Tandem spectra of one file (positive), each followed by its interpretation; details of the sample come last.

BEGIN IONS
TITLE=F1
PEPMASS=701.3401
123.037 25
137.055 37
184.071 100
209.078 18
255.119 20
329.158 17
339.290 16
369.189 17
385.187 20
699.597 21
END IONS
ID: Formula candidates: C41H47F2N2O6+, score 0.84. If right, neutral C41H46F2N2O6, [M+H]+. If C41H47F2N2O6+: fragment formulas: 339.290 C21H39O3+, 137.055 C3H9N2O4+, 123.037 C3H5F2N2O+. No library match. Observed at 13.1 min.

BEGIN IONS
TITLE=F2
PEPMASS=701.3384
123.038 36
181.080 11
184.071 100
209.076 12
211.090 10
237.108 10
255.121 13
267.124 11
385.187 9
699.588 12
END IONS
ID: Formula candidates: C41H47F2N2O6+, score 0.89. If right, neutral C41H46F2N2O6, [M+H]+. If C41H47F2N2O6+: fragments: 181.080 C6H11F2N2O2+, 123.038 C3H5F2N2O+. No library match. Observed at 13.3 min.

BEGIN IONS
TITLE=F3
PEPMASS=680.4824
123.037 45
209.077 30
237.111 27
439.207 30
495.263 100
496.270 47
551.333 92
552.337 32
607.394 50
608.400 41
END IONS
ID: [M+NH4]+ of C42H63O4P, probably Tris(2,4-di-tert-butylphenyl)phosphate, CC(C)(C)c1ccc(OP(=O)(Oc2ccc(C(C)(C)C)cc2C(C)(C)C)Oc2ccc(C(C)(C)C)cc2C(C)(C)C)c(C(C)(C)C)c1. Likely class: Organic phosphoric acids and derivatives. This scan alone may not settle the call. Confidence 0.75. Observed at 13.8 min.
Annotated peaks: 607.394 = C38H56O4P+ | 551.333 = C34H48O4P+ | 495.263 = C30H40O4P+ | 439.207 = C26H32O4P+
Candidates for C42H63O4P [M+NH4]+, with the chance of each: 0.75 Tris(2,4-di-tert-butylphenyl)phosphate, CC(C)(C)c1ccc(OP(=O)(Oc2ccc(C(C)(C)C)cc2C(C)(C)C)Oc2ccc(C(C)(C)C)cc2C(C)(C)C)c(C(C)(C)C)c1 | 0.25 other

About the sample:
Species: Homo sapiens
Acquired on: maXis
Study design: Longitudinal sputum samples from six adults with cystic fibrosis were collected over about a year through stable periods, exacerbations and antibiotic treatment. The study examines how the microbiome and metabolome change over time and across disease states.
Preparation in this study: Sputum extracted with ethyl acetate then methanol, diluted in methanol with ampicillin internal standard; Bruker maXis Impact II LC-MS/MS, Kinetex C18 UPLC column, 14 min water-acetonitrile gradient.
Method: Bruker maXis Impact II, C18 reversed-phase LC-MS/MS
Extract: ethyl acetate and methanol
Clinical group: cystic fibrosis
Material: sputum
Title: Longitudinal CF Sputum Samples
